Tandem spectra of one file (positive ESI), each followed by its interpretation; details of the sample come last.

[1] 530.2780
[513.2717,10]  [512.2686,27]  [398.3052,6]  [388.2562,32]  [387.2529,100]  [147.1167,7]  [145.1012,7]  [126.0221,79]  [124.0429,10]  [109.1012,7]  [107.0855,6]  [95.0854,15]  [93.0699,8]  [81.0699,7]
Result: Best ion formula, uncertain: C26H44NO8S+. Estimated probability 0.88. Retention time: 3.5 min.

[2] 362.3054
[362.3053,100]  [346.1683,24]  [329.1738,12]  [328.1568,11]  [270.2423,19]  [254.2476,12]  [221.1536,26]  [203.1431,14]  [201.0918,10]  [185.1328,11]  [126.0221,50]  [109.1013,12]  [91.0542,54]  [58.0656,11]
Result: Tentatively C[N+](C)(CCCCCCCCCCCCCC(=O)O)Cc1ccccc1 or a related isomer (C23H40NO2, [M]+). Estimated probability 0.50. Retention time: 3.5 min.
Structure candidates for C23H40NO2 [M]+, most likely first: C[N+](C)(CCCCCCCCCCCCCC(=O)O)Cc1ccccc1, p=36%; something else, p=64%

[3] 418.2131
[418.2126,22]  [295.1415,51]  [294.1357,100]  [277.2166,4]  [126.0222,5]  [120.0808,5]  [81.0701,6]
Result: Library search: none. No formula scored well. Low-mass fragments fit 120.0808 C8H10N+, 81.0701 C6H9+. Retention time: 3.5 min.

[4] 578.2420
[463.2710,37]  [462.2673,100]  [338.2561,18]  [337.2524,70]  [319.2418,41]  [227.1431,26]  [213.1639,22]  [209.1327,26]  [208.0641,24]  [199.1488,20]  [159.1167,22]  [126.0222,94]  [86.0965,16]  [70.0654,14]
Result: Tentatively 3-Sulfocholyltaurine, CC(CCC(=O)NCCS(=O)(=O)O)C1CCC2C3C(O)CC4CC(OS(=O)(=O)O)CCC4(C)C3CC(O)C12C or a related isomer (C26H45NO10S2, [M+H-H2O]+). Likely class: Steroids and steroid derivatives. Estimated probability 0.52. Retention time: 3.5 min.
Structure candidates, most likely first: 3-Sulfocholyltaurine, CC(CCC(=O)NCCS(=O)(=O)O)C1CCC2C3C(O)CC4CC(OS(=O)(=O)O)CCC4(C)C3CC(O)C12C as [M+H-H2O]+, p=20%; CC(CCC(=O)NCCS(=O)(=O)O)C1CCC2C3C(OS(=O)(=O)O)CC4CC(O)CCC4(C)C3CC(O)C12C as [M+H-H2O]+, p=7%; CC(CCC(=O)NCCS(=O)(=O)O)C1CCC2C3C(O)C=C4CC(OS(=O)(=O)O)CCC4(C)C3CCC12C as [M+H]+, p=6%; something else, p=67%

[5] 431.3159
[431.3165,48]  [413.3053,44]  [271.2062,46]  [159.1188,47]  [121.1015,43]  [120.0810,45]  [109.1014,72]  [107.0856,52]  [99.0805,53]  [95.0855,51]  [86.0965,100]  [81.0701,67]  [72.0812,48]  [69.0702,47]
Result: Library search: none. No formula scored well. Precursor loses H2O to 413.3053. Low-mass fragments fit 109.1014 C8H13+, 86.0965 C5H12N+, 81.0701 C6H9+. Retention time: 3.5 min.

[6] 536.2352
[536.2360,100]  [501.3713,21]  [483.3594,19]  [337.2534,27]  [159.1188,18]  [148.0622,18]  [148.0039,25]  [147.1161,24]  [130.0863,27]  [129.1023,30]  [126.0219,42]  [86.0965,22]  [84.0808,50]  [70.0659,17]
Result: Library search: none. No formula scored well. Low-mass fragments fit 86.0965 C5H12N+, 84.0808 C5H10N+, 70.0659 C4H8N+. Retention time: 3.5 min.

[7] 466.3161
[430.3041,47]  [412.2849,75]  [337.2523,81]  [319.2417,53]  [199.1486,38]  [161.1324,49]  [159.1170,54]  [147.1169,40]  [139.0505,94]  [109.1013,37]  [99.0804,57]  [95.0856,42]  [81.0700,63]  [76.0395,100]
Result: [M+H]+ of C26H43NO6; probably glycohyocholic acid, CC(CCC(=O)NCC(=O)O)C1CCC2C3C(O)C(O)C4CC(O)CCC4(C)C3CCC12C or a near isomer. Likely class: Steroids and steroid derivatives. Estimated probability 0.74. Retention time: 3.5 min.

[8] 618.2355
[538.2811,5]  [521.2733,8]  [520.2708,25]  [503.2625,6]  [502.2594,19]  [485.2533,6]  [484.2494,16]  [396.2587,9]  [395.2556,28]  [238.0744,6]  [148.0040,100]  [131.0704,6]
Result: Tentatively 3-Sulfocholyltaurine, CC(CCC(=O)NCCS(=O)(=O)O)C1CCC2C3C(O)CC4CC(OS(=O)(=O)O)CCC4(C)C3CC(O)C12C or a related isomer (C26H45NO10S2, [M+Na]+). Likely class: Steroids and steroid derivatives. Estimated probability 0.52. Retention time: 3.6 min.
Structure candidates for C26H45NO10S2 [M+Na]+, most likely first: 3-Sulfocholyltaurine, CC(CCC(=O)NCCS(=O)(=O)O)C1CCC2C3C(O)CC4CC(OS(=O)(=O)O)CCC4(C)C3CC(O)C12C, p=14%; CC(CCC(=O)NCCS(=O)(=O)O)C1CCC2C3C(OS(=O)(=O)O)CC4CC(O)CCC4(C)C3CC(O)C12C, p=9%; CC(CCC(=O)NCCS(=O)(=O)O)C1CCC2C3C(OS(=O)(=O)O)C(O)C4CC(O)CCC4(C)C3CCC12C, p=7%; something else, p=70%

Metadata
Source: Mus musculus
MS platform: Q-Exactive
Preparation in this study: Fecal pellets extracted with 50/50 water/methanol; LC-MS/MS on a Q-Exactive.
This injection: setting: On counter; medium: high-fat diet; material: feces; treatment: room air control; dose: 8 weeks; genotype: LDLR knockout; time: collection 2; latitude and longitude as deposited: 32.84 N, 117.26 W; extract: 50/50 water/methanol; cage: 4
Project: Mouse Fecal Metabolites
MassIVE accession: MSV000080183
